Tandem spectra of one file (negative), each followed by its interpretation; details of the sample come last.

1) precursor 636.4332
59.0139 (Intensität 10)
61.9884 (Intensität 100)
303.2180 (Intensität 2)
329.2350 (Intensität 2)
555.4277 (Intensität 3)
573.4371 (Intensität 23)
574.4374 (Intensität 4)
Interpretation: Fragments with one fitting formula: 59.0139 C2H3O2-. Tentative formulas, best first: C32H62NO11- 0.88. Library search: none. CE 27.5.

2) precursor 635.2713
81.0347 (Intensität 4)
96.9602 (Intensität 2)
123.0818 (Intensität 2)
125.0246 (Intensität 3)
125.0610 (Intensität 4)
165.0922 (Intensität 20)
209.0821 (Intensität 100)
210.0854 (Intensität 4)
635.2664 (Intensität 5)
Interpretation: Tentative formulas, best first: C32H43O13- 0.88. Assuming C32H43O13-: main product ions: 209.0821 C11H13O4-, 165.0922 C10H13O2-. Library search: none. CE 27.5.

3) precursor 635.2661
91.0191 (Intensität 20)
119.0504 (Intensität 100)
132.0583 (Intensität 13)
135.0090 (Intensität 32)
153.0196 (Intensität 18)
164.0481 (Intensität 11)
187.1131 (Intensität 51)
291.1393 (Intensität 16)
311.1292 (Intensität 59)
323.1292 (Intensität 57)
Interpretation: No confident formula. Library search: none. CE 27.5.

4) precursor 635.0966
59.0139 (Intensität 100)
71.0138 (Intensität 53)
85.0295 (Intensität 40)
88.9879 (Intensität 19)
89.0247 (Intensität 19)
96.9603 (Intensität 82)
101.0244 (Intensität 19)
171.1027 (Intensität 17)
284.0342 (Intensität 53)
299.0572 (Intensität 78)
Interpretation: Fragments with one fitting formula: 171.1027 C9H15O3-, 101.0244 C4H5O3-, 89.0247 C3H5O3-, 85.0295 C4H5O2-, 71.0138 C3H3O2-, 59.0139 C2H3O2-. No confident formula. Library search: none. CE 27.5.

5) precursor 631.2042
309.0771 (Intensität 11) [C18H13O5-]
369.0978 (Intensität 28) [C20H17O7-]
383.1142 (Intensität 13) [C21H19O7-]
396.0855 (Intensität 10) [C21H16O8-•]
397.0926 (Intensität 21) [C21H17O8-]
411.1085 (Intensität 35) [C22H19O8-]
412.1166 (Intensität 24) [C22H20O8-•]
426.1327 (Intensität 10) [C23H22O8-•]
427.1400 (Intensität 59) [C23H23O8-]
631.2031 (Intensität 100) [C31H35O14- precursor]
Interpretation: C31H35O14-; most likely C31H36O14 as [M-H]-. No structure assigned. CE 27.5.

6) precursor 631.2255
59.0139 (Intensität 100) [C2H3O2-]
71.0138 (Intensität 24) [C3H3O2-]
85.0294 (Intensität 25) [C4H5O2-]
96.9602 (Intensität 61)
113.0245 (Intensität 10) [C5H5O3-]
115.0036 (Intensität 10) [C4H3O4-]
175.0247 (Intensität 17) [C6H7O6-]
209.0305 (Intensität 13) [C6H9O8-]
269.1022 (Intensität 10)
291.1149 (Intensität 11)
Interpretation: Ion formula probably C28H39O16-. CE 27.5.

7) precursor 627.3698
59.0139 (Intensität 7) [C2H3O2-]
65.0033 (Intensität 9) [C4HO-]
119.0508 (Intensität 6) [C8H7O-]
149.9960 (Intensität 24)
151.0039 (Intensität 16)
232.1106 (Intensität 12) [C14H16O3-•]
255.1758 (Intensität 61) [C18H23O-]
363.1223 (Intensität 8)
371.1861 (Intensität 14) [C22H27O5-]
627.3701 (Intensität 100) [C40H51O6- precursor]
Interpretation: Ion formula probably C40H51O6-. CE 27.5.

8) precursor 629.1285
240.0433 (Intensität 5)
283.0238 (Intensität 2)
284.0329 (Intensität 61) [C15H8O6-•]
285.0367 (Intensität 5)
299.0563 (Intensität 100) [C16H11O6-]
300.0593 (Intensität 7)
Interpretation: Tentatively COc1c(OC2OC(COC3OCC(O)(CO)C3O)C(O)C(O)C2O)cc2occ(-c3ccc(O)cc3)c(=O)c2c1O or a related isomer (C27H30O15, [M+Cl]-). CE 27.5.
Ranked candidates for C27H30O15 [M+Cl]-: Tectorigenin 7-O-xylosylglucoside, COc1c(OC2OC(COC3OCC(O)C(O)C3O)C(O)C(O)C2O)cc2occ(-c3ccc(O)cc3)c(=O)c2c1O (25%); COc1c(OC2OC(COC3OCC(O)(CO)C3O)C(O)C(O)C2O)cc2occ(-c3ccc(O)cc3)c(=O)c2c1O (12%); COc1cc(OC2OC(COC3OCC(O)(CO)C3O)C(O)C(O)C2O)c2c(-c3ccc(O)c(O)c3)cc(=O)oc2c1 (4%); other (59%)

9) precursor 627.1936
59.0139 (Intensität 34) [C2H3O2-]
91.0190 (Intensität 26)
109.0297 (Intensität 34) [C6H5O2-]
135.0090 (Intensität 100)
153.0195 (Intensität 95) [C7H5O4-]
177.0199 (Intensität 5) [C9H5O4-]
243.0660 (Intensität 9) [C14H11O4-]
297.0617 (Intensität 69) [C13H13O8-]
405.1192 (Intensität 75) [C20H21O9-]
406.1221 (Intensität 6)
Interpretation: Tentatively O=C(OCc1ccccc1)c1c(OC2OC(CO)C(O)C(O)C2O)cccc1OC1OC(CO)C(O)C(O)C1O or a related isomer (C26H32O14, [M+CH3COO]-). Likely class: Organooxygen compounds. CE 27.5.
Ranked candidates for C26H32O14 [M+CH3COO]-: O=C(OCc1ccccc1)c1c(OC2OC(CO)C(O)C(O)C2O)cccc1OC1OC(CO)C(O)C(O)C1O (38%); other (62%)

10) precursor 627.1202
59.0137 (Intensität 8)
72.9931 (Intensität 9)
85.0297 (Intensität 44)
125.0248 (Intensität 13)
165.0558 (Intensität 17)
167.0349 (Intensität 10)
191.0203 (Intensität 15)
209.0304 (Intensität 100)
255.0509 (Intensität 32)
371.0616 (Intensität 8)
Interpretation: Fragments with one fitting formula: 125.0248 C6H5O3-, 85.0297 C4H5O2-, 72.9931 C2HO3-, 59.0137 C2H3O2-. No confident formula. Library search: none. CE 27.5.

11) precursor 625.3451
59.0139 (Intensität 15) [C2H3O2-]
61.9884 (Intensität 27)
71.0139 (Intensität 15) [C3H3O2-]
75.0088 (Intensität 13) [C2H3O3-]
85.0296 (Intensität 14) [C4H5O2-]
113.0247 (Intensität 12) [C5H5O3-]
183.1391 (Intensität 13) [C11H19O2-]
249.0618 (Intensität 8) [C9H13O8-]
375.2755 (Intensität 44) [C20H39O6-]
625.3486 (Intensität 100) [C29H53O14- precursor]
Interpretation: Ion formula probably C29H53O14-. CE 27.5.

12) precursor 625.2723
59.0139 (Intensität 25) [C2H3O2-]
71.0139 (Intensität 18) [C3H3O2-]
89.0246 (Intensität 15) [C3H5O3-]
101.0246 (Intensität 13) [C4H5O3-]
113.0247 (Intensität 7) [C5H5O3-]
165.1286 (Intensität 9) [C11H17O-]
183.1392 (Intensität 74) [C11H19O2-]
227.1291 (Intensität 10) [C12H19O4-]
375.2753 (Intensität 7) [C20H39O6-]
625.2687 (Intensität 100) [C27H45O16- precursor]
Interpretation: Ion formula probably C27H45O16-. CE 27.5.

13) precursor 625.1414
151.0039 (Intensität 8)
178.9988 (Intensität 9)
214.0275 (Intensität 8)
259.0250 (Intensität 7) [C13H7O6-]
270.0170 (Intensität 8)
271.0250 (Intensität 47)
287.0200 (Intensität 24)
316.0226 (Intensität 100) [C15H8O8-•]
317.0291 (Intensität 18)
625.1414 (Intensität 95) [C27H29O17- precursor]
Interpretation: Tentatively myricetin 3-O-[beta-glucosyl-(1->2)-rhamnoside], CC1OC(Oc2c(-c3cc(O)c(O)c(O)c3)oc3cc(O)cc(O)c3c2=O)C(OC2OC(CO)C(O)C(O)C2O)C(O)C1O or a related isomer (C27H30O17, [M-H]-). CE 27.5.
Ranked candidates for C27H30O17 [M-H]-: myricetin 3-O-[beta-glucosyl-(1->2)-rhamnoside], CC1OC(Oc2c(-c3cc(O)c(O)c(O)c3)oc3cc(O)cc(O)c3c2=O)C(OC2OC(CO)C(O)C(O)C2O)C(O)C1O (23%); myricetin-3-rutinoside, CC1OC(OCC2OC(Oc3c(-c4cc(O)c(O)c(O)c4)oc4cc(O)cc(O)c4c3=O)C(O)C(O)C2O)C(O)C(O)C1O (13%); CC1OC(Oc2c(-c3cc(O)c(O)c(O)c3)oc3cc(O)cc(O)c3c2=O)C(O)C(OC2OC(CO)C(O)C(O)C2O)C1O (5%); other (59%)

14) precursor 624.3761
59.0139 (Intensität 17) [C2H3O2-]
61.9884 (Intensität 100)
73.9003 (Intensität 2)
300.0803 (Intensität 3)
311.2237 (Intensität 3)
313.2391 (Intensität 4) [C18H33O4-]
329.2308 (Intensität 5)
334.0669 (Intensität 2)
372.3175 (Intensität 2)
510.5589 (Intensität 2)
Interpretation: Ion formula probably C33H54NO10-. CE 27.5.

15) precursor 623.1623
59.0137 (Intensität 10) [C2H3O2-]
71.0139 (Intensität 4) [C3H3O2-]
85.0297 (Intensität 10) [C4H5O2-]
191.0209 (Intensität 6) [C6H7O7-]
269.0458 (Intensität 100) [C15H9O5-]
270.0497 (Intensität 6)
353.0677 (Intensität 6) [C19H13O7-]
389.1608 (Intensität 7) [C21H25O7-]
473.1082 (Intensität 9)
591.1381 (Intensität 4) [C27H27O15- (loss of CH4O)]
Interpretation: C28H31O16-; most likely C28H32O16 as [M-H]-. No structure assigned. CE 27.5.

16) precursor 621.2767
59.0139 (Intensität 100) [C2H3O2-]
71.0139 (Intensität 48) [C3H3O2-]
73.0296 (Intensität 22) [C3H5O2-]
85.0295 (Intensität 15) [C4H5O2-]
89.0245 (Intensität 31) [C3H5O3-]
101.0245 (Intensität 29) [C4H5O3-]
113.0247 (Intensität 27) [C5H5O3-]
161.0460 (Intensität 12) [C6H9O5-]
517.2643 (Intensität 36)
535.2762 (Intensität 24) [C25H43O12- (loss of C3H2O3)]
Interpretation: C28H45O15-; most likely C28H46O15 as [M-H]-. No structure assigned. CE 27.5.

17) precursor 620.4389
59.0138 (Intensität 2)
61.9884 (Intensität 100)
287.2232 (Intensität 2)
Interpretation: Tentative formulas, best first: C32H62NO10- 0.84. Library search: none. CE 27.5.

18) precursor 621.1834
57.0346 (Intensität 13) [C3H5O-]
59.0139 (Intensität 26) [C2H3O2-]
71.0139 (Intensität 14) [C3H3O2-]
85.0296 (Intensität 100) [C4H5O2-]
96.9602 (Intensität 44)
125.0248 (Intensität 23) [C6H5O3-]
147.0303 (Intensität 9) [C5H7O5-]
191.0200 (Intensität 48) [C6H7O7-]
209.0305 (Intensität 18) [C6H9O8-]
459.1510 (Intensität 30) [C20H27O12- (loss of C9H6O3)]
Interpretation: Ion formula probably C29H33O15-. CE 27.5.

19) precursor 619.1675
96.9602 (Intensität 40)
227.0353 (Intensität 6) [C13H7O4-]
255.0301 (Intensität 43)
283.0251 (Intensität 84)
284.0302 (Intensität 9)
285.0407 (Intensität 100) [C15H9O6-]
286.0439 (Intensität 6)
430.0907 (Intensität 20) [C21H18O10-•]
431.0984 (Intensität 56) [C21H19O10- (loss of C8H12O5)]
619.1668 (Intensität 43) [C29H31O15- precursor]
Interpretation: Tentatively CC(=O)OC1C(Oc2c(-c3ccc(O)cc3)oc3cc(OC4OC(C)C(O)C(O)C4O)cc(O)c3c2=O)OC(C)C(O)C1O or a related isomer (C29H32O15, [M-H]-). CE 27.5.
Ranked candidates for C29H32O15 [M-H]-: CC(=O)OC1C(Oc2c(-c3ccc(O)cc3)oc3cc(OC4OC(C)C(O)C(O)C4O)cc(O)c3c2=O)OC(C)C(O)C1O (8%); CC(=O)OC1C(O)C(C)OC(Oc2c(-c3ccc(O)cc3)oc3cc(OC4OC(C)C(O)C(O)C4O)cc(O)c3c2=O)C1O (5%); CC(=O)OC1C(C)OC(Oc2c(-c3ccc(O)cc3)oc3cc(OC4OC(C)C(O)C(O)C4O)cc(O)c3c2=O)C(O)C1O (4%); other (83%)

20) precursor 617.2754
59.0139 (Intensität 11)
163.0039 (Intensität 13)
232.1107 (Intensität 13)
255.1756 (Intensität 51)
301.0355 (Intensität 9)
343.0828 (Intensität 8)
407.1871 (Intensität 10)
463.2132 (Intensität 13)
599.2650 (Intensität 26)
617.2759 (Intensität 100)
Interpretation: Neutral losses: H2O to 599.2650. Tentative formulas, best first: C36H41O9- 0.86. The first would be C36H42O9 as [M-H]-. Assuming C36H41O9-: fragments: 599.2650 C36H39O8-, 463.2132 C28H31O6-, 407.1871 C25H27O5-, 343.0828 C18H15O7-, 301.0355 C15H9O7-, 255.1756 C18H23O-, 59.0139 C2H3O2-. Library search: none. CE 27.5.

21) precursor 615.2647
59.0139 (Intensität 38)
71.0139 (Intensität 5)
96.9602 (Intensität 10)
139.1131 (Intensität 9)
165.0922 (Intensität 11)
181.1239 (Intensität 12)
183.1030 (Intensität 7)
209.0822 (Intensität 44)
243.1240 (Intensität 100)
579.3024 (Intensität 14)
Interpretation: Fragments with one fitting formula: 139.1131 C9H15O-, 71.0139 C3H3O2-, 59.0139 C2H3O2-. Tentative formulas, best first: C29H43O14- 0.21. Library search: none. CE 27.5.

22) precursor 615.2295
59.0139 (Intensität 31) [C2H3O2-]
61.9884 (Intensität 14)
71.0139 (Intensität 17) [C3H3O2-]
73.0295 (Intensität 17) [C3H5O2-]
96.9602 (Intensität 13)
113.9960 (Intensität 47) [C4H2O4-•]
115.0038 (Intensität 18) [C4H3O4-]
156.0067 (Intensität 52) [C6H4O5-•]
174.0171 (Intensität 100) [C6H6O6-•]
511.2181 (Intensität 12) [C25H35O11- (loss of C3H4O4)]
Interpretation: Ion formula probably C28H39O15-. CE 27.5.

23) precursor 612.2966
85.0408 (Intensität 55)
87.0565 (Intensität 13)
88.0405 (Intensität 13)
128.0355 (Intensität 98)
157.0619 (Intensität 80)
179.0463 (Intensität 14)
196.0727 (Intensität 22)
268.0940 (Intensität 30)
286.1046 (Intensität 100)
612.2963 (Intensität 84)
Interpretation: Fragments with one fitting formula: 157.0619 C6H9N2O3-, 128.0355 C5H6NO3-, 88.0405 C3H6NO2-, 87.0565 C3H7N2O-, 85.0408 C3H5N2O-. No confident formula. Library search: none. CE 27.5.

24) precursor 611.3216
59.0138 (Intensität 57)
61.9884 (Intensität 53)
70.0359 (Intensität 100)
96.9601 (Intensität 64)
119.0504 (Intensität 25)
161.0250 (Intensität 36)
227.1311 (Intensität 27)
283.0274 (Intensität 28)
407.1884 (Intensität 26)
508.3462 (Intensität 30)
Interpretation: Fragments with one fitting formula: 59.0138 C2H3O2-. No confident formula. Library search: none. CE 27.5.

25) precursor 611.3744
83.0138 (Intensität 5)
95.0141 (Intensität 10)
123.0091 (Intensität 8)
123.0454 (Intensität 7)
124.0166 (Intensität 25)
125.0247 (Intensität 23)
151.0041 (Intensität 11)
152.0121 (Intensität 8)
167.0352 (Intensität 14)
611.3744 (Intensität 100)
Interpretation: Tentative formulas, best first: C40H51O5- 0.81. The first would be C40H52O5 as [M-H]-. Assuming C40H51O5-: main product ions: 167.0352 C8H7O4-, 125.0247 C6H5O3-, 123.0454 C7H7O2-, 95.0141 C5H3O2-, 83.0138 C4H3O2-. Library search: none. CE 27.5.

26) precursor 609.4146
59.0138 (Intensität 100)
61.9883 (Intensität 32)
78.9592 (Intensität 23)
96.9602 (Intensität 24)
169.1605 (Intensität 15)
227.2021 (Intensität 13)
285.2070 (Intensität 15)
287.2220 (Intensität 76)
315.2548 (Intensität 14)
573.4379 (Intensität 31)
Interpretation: Neutral losses: HCl to 573.4379. Fragments with one fitting formula: 169.1605 C11H21O-, 59.0138 C2H3O2-. No confident formula. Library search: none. CE 27.5.

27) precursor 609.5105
59.0138 (Intensität 25) [C2H3O2-]
109.8956 (Intensität 15)
130.1033 (Intensität 15)
279.2327 (Intensität 100) [C18H31O2-]
310.3561 (Intensität 16)
594.7538 (Intensität 21)
Interpretation: Ion formula probably C37H69O6-. CE 27.5.

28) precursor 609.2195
59.0139 (Intensität 100) [C2H3O2-]
71.0138 (Intensität 59) [C3H3O2-]
85.0296 (Intensität 74) [C4H5O2-]
96.9603 (Intensität 33)
113.0245 (Intensität 42) [C5H5O3-]
165.0405 (Intensität 27) [C5H9O6-]
300.0286 (Intensität 28) [C15H8O7-•]
361.1655 (Intensität 28) [C20H25O6-]
505.2097 (Intensität 71) [C26H33O10- (loss of C3H4O4)]
523.2173 (Intensität 32)
Interpretation: Ion formula probably C29H37O14-. CE 27.5.

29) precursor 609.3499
59.0139 (Intensität 57) [C2H3O2-]
71.0139 (Intensität 20) [C3H3O2-]
73.0296 (Intensität 6) [C3H5O2-]
85.0296 (Intensität 16) [C4H5O2-]
101.0245 (Intensität 11) [C4H5O3-]
113.0244 (Intensität 8) [C5H5O3-]
361.2963 (Intensität 10) [C20H41O5-]
505.3387 (Intensität 100) [C26H49O9- (loss of C3H4O4)]
506.3431 (Intensität 9)
523.3481 (Intensität 23)
Interpretation: C29H53O13-; most likely C29H54O13 as [M-H]-. No structure assigned. CE 27.5.

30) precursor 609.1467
125.0246 (Intensität 27) [C6H5O3-]
177.0194 (Intensität 21) [C9H5O4-]
305.0664 (Intensität 17) [C15H13O7-]
339.0518 (Intensität 17) [C18H11O7-]
369.0618 (Intensität 57) [C19H13O8-]
399.0722 (Intensität 37) [C20H15O9-]
423.0724 (Intensität 20)
489.1038 (Intensität 50) [C23H21O12- (loss of C4H8O4)]
519.1153 (Intensität 15) [C24H23O13- (loss of C3H6O3)]
609.1462 (Intensität 100) [C27H29O16- precursor]
Interpretation: Likely Luteolin 6-C-glucoside 8-C-arabinoside, O=c1cc(-c2ccc(O)c(O)c2)oc2c(C3OC(CO)C(O)C(O)C3O)c(O)c(C3OC(CO)C(O)C(O)C3O)c(O)c12 or a close isomer (C27H30O16, [M-H]-). CE 27.5.
Ranked candidates for C27H30O16 [M-H]-: Luteolin 6-C-glucoside 8-C-arabinoside, O=c1cc(-c2ccc(O)c(O)c2)oc2c(C3OC(CO)C(O)C(O)C3O)c(O)c(C3OC(CO)C(O)C(O)C3O)c(O)c12 (26%); other (74%)

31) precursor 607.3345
59.0138 (Intensität 57) [C2H3O2-]
71.0139 (Intensität 19) [C3H3O2-]
85.0295 (Intensität 14) [C4H5O2-]
101.0245 (Intensität 12) [C4H5O3-]
113.0247 (Intensität 11) [C5H5O3-]
283.0256 (Intensität 17)
298.0487 (Intensität 53) [C16H10O6-•]
313.0721 (Intensität 62) [C17H13O6-]
503.3229 (Intensität 100) [C26H47O9- (loss of C3H4O4)]
521.3331 (Intensität 23) [C26H49O10- (loss of C3H2O3)]
Interpretation: C29H51O13-; most likely C29H52O13 as [M-H]-. No structure assigned. CE 27.5.

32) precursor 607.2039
59.0138 (Intensität 31) [C2H3O2-]
71.0140 (Intensität 15) [C3H3O2-]
85.0296 (Intensität 22) [C4H5O2-]
96.9602 (Intensität 17)
113.0245 (Intensität 10) [C5H5O3-]
159.0450 (Intensität 9) [C10H7O2-]
160.0534 (Intensität 29) [C10H8O2-•]
161.0607 (Intensität 10) [C10H9O2-]
175.0765 (Intensität 23) [C11H11O2-]
329.1399 (Intensität 100) [C19H21O5-]
Interpretation: C29H35O14-; most likely C29H36O14 as [M-H]-. No structure assigned. CE 27.5.
Ranked candidates for C29H36O14 [M-H]-: COc1cc(C2OCC(Cc3ccc(OC4OC(COC(=O)CC(=O)O)C(O)C(O)C4O)c(OC)c3)C2CO)ccc1O (in silico) (7%); COc1cc(CC2COC(c3ccc(OC4OC(COC(=O)CC(=O)O)C(O)C(O)C4O)c(OC)c3)C2CO)ccc1O (in silico) (4%); other (89%)

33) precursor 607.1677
295.0616 (Intensität 15) [C17H11O5-]
297.0770 (Intensität 20) [C17H13O5-]
311.0569 (Intensität 15) [C17H11O6-]
323.0559 (Intensität 14) [C18H11O6-]
351.0509 (Intensität 17) [C19H11O7-]
353.0667 (Intensität 52) [C19H13O7-]
473.1091 (Intensität 38) [C23H21O11- (loss of C5H10O4)]
489.1042 (Intensität 19) [C23H21O12- (loss of C5H10O3)]
557.1310 (Intensität 15) [C27H25O13- (loss of CH6O2)]
575.1411 (Intensität 100) [C27H27O14- (loss of CH4O)]
Interpretation: Tentatively COc1c(C2OC(CO)C(O)C(O)C2O)c(O)c2c(=O)cc(-c3ccc(O)cc3)oc2c1C1OC(CO)C(O)C(O)C1O or a related isomer (C28H32O15, [M-H]-). CE 27.5.

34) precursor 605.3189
57.0345 (Intensität 21) [C3H5O-]
59.0139 (Intensität 100) [C2H3O2-]
71.0139 (Intensität 38) [C3H3O2-]
85.0296 (Intensität 58) [C4H5O2-]
101.0245 (Intensität 26) [C4H5O3-]
191.0202 (Intensität 22) [C6H7O7-]
501.3074 (Intensität 72) [C26H45O9- (loss of C3H4O4)]
519.3188 (Intensität 23) [C26H47O10- (loss of C3H2O3)]
545.2936 (Intensität 24)
563.3052 (Intensität 27)
Interpretation: C29H49O13-; most likely C29H50O13 as [M-H]-. No structure assigned. CE 27.5.

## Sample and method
Organism listed for the study: Rhynchosia volubilis
Instrument: Q Exactive
Title: Reference metabolome of Rhynchosia volubilis, several tissues, redundant spectra removed
